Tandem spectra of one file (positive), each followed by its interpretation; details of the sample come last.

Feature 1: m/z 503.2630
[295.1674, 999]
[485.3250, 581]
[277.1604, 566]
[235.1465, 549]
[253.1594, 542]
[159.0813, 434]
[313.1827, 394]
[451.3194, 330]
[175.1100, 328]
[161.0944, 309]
Unassigned. It comes off at 427 s.

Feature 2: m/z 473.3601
[455.3524, 999] C30H47O3+ (loss of H2O)
[473.3628, 981] C30H49O4+ (precursor)
[177.1645, 922]
[109.1011, 236] C8H13+
[203.1804, 233]
[437.3466, 212]
[456.3596, 205] C30H48O3+•
[191.1792, 181] C14H23+
[121.1011, 177]
[189.1674, 170]
Ion formula probably C30H49O4+. A better scan would help confirm this. It comes off at 412 s.

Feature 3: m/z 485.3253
[485.3249, 999] C30H45O5+ (precursor)
[467.3160, 705] C30H43O4+ (loss of H2O)
[191.1067, 133] C12H15O2+
[468.3202, 131]
[165.1275, 124] C11H17O+
[109.1003, 92] C8H13+
[469.3294, 87]
[449.3065, 78]
[303.1986, 61]
[123.1163, 45] C9H15+
Ion formula probably C30H45O5+. It comes off at 437 s.

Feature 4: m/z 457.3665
[457.3664, 999] C30H49O3+ (precursor)
[423.3605, 552]
[315.1787, 278]
[439.3550, 277] C30H47O2+ (loss of H2O)
[441.3216, 275]
[341.2832, 246] C24H37O+ (loss of C6H12O2)
[315.2690, 189]
[189.1626, 154] C14H21+
[135.1162, 139] C10H15+
[109.1006, 115] C8H13+
The ion is C30H49O3+. Possibly formed in the source. It comes off at 479 s.

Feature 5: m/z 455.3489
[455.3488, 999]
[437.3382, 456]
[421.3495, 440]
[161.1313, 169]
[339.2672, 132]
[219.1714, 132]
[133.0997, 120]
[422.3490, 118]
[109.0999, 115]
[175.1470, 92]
Ion formula probably C30H47O3+. It comes off at 465 s.

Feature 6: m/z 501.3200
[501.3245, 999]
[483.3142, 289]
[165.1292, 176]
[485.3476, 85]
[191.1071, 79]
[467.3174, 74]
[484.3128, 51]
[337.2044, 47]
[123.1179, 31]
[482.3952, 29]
No confident match or formula. It comes off at 467 s.

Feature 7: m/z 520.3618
[151.1120, 999] C10H15O+
[469.3327, 243]
[503.3372, 238] C30H47O6+ (loss of NH3)
[297.1863, 196]
[165.1284, 159]
[451.3214, 128]
[298.1906, 123] C20H26O2+•
[485.3222, 122] C30H45O5+ (loss of H2O + NH3)
[279.1776, 87] C13H27O6+
[109.1033, 74]
Ion formula probably C30H50NO6+. It comes off at 426 s.

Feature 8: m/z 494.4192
[425.3766, 999]
[459.3809, 502] C30H51O3+ (loss of H2O + NH3)
[361.3081, 468] C24H41O2+ (loss of C6H15NO2)
[217.1928, 449] C16H25+
[191.1789, 378] C14H23+
[207.1733, 361] C14H23O+
[109.1003, 306] C8H13+
[343.2996, 288]
[441.3702, 252] C30H49O2+ (loss of 2 H2O + NH3)
[189.1622, 219] C14H21+
Likely formula C30H52O4 ([M+NH4]+, ion C30H56NO4+). It comes off at 477 s.

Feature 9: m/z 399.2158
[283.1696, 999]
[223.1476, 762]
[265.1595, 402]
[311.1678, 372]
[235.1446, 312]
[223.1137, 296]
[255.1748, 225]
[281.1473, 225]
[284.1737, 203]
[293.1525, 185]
The ion is C24H31O5+. A better scan would help confirm this. It comes off at 426 s.

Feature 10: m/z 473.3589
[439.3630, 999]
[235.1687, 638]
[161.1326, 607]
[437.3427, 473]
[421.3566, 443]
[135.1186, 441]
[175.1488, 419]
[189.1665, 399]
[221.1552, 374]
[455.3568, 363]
No confident match or formula. It comes off at 467 s.

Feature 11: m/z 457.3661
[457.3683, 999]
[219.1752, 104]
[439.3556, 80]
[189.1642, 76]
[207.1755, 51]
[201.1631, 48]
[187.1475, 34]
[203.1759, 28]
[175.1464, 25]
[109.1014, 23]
The ion is C30H49O3+. It comes off at 424 s.

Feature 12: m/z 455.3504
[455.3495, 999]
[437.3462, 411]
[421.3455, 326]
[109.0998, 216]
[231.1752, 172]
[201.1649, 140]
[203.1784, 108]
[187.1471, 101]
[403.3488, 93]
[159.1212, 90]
The ion is C30H47O3+. It comes off at 443 s.

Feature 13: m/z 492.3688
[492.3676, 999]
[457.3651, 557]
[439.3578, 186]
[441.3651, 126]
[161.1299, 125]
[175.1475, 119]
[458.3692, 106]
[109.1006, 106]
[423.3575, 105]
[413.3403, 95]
Fragments with one fitting formula: 109.1006 C8H13+. It comes off at 476 s.

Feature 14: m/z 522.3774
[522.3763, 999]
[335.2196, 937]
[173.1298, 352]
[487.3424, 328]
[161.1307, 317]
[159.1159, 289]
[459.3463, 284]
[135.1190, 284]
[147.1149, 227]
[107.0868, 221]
Ion formula probably C30H52NO6+. It comes off at 457 s.

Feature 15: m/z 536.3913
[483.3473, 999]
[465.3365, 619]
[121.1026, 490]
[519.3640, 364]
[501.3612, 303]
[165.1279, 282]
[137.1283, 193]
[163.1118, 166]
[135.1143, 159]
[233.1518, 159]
Precursor loses NH3 to 519.3640. Fragments with one fitting formula: 163.1118 C11H15O+. It comes off at 455 s.

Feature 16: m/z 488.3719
[471.3486, 999]
[453.3348, 880] C30H45O3+ (loss of H2O + NH3)
[109.1002, 835] C8H13+
[313.2162, 597] C21H29O2+ (loss of C9H21NO2)
[331.2257, 474] C21H31O3+ (loss of C9H19NO)
[469.3314, 378]
[435.3255, 375] C30H43O2+ (loss of 2 H2O + NH3)
[285.2179, 312]
[470.3361, 287] C30H46O4+•
[259.2044, 223] C18H27O+
Likely formula C30H46O4 ([M+NH4]+, ion C30H50NO4+). It comes off at 435 s.

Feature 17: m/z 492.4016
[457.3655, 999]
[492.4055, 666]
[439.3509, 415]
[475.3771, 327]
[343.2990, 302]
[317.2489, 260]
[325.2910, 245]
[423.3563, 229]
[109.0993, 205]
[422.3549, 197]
The ion is C30H54NO4+. A better scan would help confirm this. It comes off at 447 s.

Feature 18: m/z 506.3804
[471.3461, 999] C30H47O4+ (loss of H2O + NH3)
[506.3830, 546] C30H52NO5+ (precursor)
[347.2241, 448]
[489.3628, 398]
[109.1012, 257] C8H13+
[454.3419, 199] C30H46O3+•
[133.1022, 196]
[187.1502, 185]
[453.3419, 182] C26H47NO5+•
[455.3470, 182]
Ion formula probably C30H52NO5+. A better scan would help confirm this. It comes off at 466 s.

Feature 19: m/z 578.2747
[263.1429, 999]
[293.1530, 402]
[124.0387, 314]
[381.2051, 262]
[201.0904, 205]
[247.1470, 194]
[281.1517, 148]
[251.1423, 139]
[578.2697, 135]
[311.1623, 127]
Unknown. It comes off at 439 s.

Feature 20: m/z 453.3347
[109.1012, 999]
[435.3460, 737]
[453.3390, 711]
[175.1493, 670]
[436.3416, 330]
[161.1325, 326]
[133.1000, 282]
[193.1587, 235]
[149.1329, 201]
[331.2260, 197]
Fragments with one fitting formula: 109.1012 C8H13+. It comes off at 463 s.

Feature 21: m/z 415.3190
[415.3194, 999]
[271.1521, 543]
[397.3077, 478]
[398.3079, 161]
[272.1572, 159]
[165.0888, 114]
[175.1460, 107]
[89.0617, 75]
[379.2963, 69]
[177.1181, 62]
Ion formula probably C27H43O3+. It comes off at 471 s.

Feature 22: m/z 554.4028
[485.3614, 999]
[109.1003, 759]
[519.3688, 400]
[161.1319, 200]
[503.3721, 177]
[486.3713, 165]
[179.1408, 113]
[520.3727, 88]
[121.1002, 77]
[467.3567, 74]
Fragments with one fitting formula: 109.1003 C8H13+. It comes off at 444 s.

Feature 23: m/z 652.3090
[293.1533, 999] C20H21O2+
[263.1403, 553] C19H19O+
[124.0380, 465] C6H6NO2+
[265.1560, 376] C19H21O+
[381.2048, 290] C24H29O4+
[235.1467, 245] C18H19+
[251.1395, 221]
[311.1640, 212] C20H23O3+
[223.1493, 161]
[173.0947, 133] C12H13O+
[M+H]+ of C36H45NO10; a weak lead is C=C(C)C1C=CC(OC(=O)c2cccnc2)C23COC(C)(C(=O)C4(OC(C)=O)CC(C)C(OC(=O)CCC)C4C2OC(=O)CCC)C13 or something close to it. It comes off at 456 s.
Candidates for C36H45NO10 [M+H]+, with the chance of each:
C=C(C)C1C=CC(OC(=O)c2cccnc2)C23COC(C)(C(=O)C4(OC(C)=O)CC(C)C(OC(=O)CCC)C4C2OC(=O)CCC)C13 0.14
none of these 0.86

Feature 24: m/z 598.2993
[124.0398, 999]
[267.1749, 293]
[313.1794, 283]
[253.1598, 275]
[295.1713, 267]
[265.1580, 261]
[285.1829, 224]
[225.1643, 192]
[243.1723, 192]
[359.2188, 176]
Ion formula probably C33H44NO9+. A better scan would help confirm this. It comes off at 438 s.

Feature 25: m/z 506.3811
[177.0538, 999] C10H9O3+
[455.3516, 739]
[471.3461, 540] C30H47O4+ (loss of H2O + NH3)
[489.3549, 399] C30H49O5+ (loss of NH3)
[506.3798, 266] C30H52NO5+ (precursor)
[453.3371, 234]
[109.1008, 200] C8H13+
[456.3557, 152]
[437.3407, 148]
[443.3503, 134] C29H47O3+ (loss of CH5NO2)
Ion formula probably C30H52NO5+. It comes off at 436 s.

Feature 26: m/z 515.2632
[175.1116, 999] C12H15O+
[231.1378, 576] C15H19O2+
[293.1512, 363] C20H21O2+
[265.1569, 261] C19H21O+
[311.1644, 246] C20H23O3+
[313.1789, 233] C20H25O3+
[295.1677, 215] C20H23O2+
[283.1685, 182] C19H23O2+
[267.1738, 154] C19H23O+
[173.0961, 145] C12H13O+
Ion formula probably C29H39O8+. A better scan would help confirm this. It comes off at 432 s.

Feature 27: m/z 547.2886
[311.1646, 999] C20H23O3+
[145.0647, 710] C10H9O+
[293.1545, 455]
[265.1589, 416] C19H21O+
[281.1510, 408] C19H21O2+
[253.1564, 395] C18H21O+
[283.1704, 387]
[225.1631, 341] C17H21+
[147.0795, 257] C10H11O+
[371.2232, 246]
Ion formula probably C30H43O9+. A better scan would help confirm this. It comes off at 439 s.

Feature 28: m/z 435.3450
[401.3411, 999]
[383.3305, 534]
[435.3449, 502] C27H47O4+ (precursor)
[217.1946, 454] C16H25+
[203.1785, 336] C15H23+
[111.0804, 240] C7H11O+
[402.3460, 206]
[109.1002, 192] C8H13+
[161.1332, 192]
[417.3359, 181] C27H45O3+ (loss of H2O)
The ion is C27H47O4+. It comes off at 439 s.

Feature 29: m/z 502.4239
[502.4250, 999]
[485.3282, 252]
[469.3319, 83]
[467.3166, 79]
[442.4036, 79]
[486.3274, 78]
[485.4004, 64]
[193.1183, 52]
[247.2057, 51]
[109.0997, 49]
Ion formula probably C32H56NO3+. It comes off at 411 s.

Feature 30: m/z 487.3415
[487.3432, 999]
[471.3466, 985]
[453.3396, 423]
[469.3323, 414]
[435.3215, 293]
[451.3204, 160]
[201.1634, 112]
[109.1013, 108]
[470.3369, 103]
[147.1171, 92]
Precursor loses 2 H2O to 451.3204. Fragments with one fitting formula: 147.1171 C11H15+, 109.1013 C8H13+. It comes off at 419 s.

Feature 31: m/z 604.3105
[293.1517, 999] C20H21O2+
[263.1429, 430] C19H19O+
[265.1568, 415] C19H21O+
[311.1635, 260] C20H23O3+
[381.2061, 239] C24H29O4+
[353.1721, 235] C22H25O4+
[251.1396, 176]
[223.1463, 152] C17H19+
[283.1640, 140]
[235.1476, 134] C18H19+
Ion formula probably C32H46NO10+. It comes off at 477 s.

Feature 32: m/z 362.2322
[249.1111, 999] C14H17O4+ (loss of C7H15N)
[345.2043, 808] C21H29O4+ (loss of NH3)
[313.1780, 474] C20H25O3+ (loss of CH7NO)
[327.1603, 287]
[285.1833, 246] C19H25O2+ (loss of C2H7NO2)
[327.1929, 233] C21H27O3+ (loss of H2O + NH3)
[217.0866, 221]
[223.0957, 202] C12H15O4+ (loss of C9H17N)
[346.2086, 194]
[250.1136, 167]
Likely formula C21H28O4 ([M+NH4]+, ion C21H32NO4+). It comes off at 456 s.

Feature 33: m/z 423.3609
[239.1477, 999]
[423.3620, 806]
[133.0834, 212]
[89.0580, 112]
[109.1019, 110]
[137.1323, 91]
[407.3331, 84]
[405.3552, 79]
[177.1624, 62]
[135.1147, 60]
The ion is C30H47O+. A better scan would help confirm this. Some main peaks are unassigned, so the spectrum may be mixed. It comes off at 440 s.

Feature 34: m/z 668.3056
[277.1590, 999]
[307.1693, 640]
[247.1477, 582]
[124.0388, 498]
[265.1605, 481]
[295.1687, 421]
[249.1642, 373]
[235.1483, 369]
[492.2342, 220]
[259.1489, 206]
Tentative formulas, best first: C31H51NNaO11S+ (score 0.14, explains 100%). It comes off at 421 s.

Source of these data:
Sample origin: Euphorbia myrsinites
Acquired on: Maxis II q-TOF
Preparation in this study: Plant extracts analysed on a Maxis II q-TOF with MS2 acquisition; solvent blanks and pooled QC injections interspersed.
Project: Various plant parts
MassIVE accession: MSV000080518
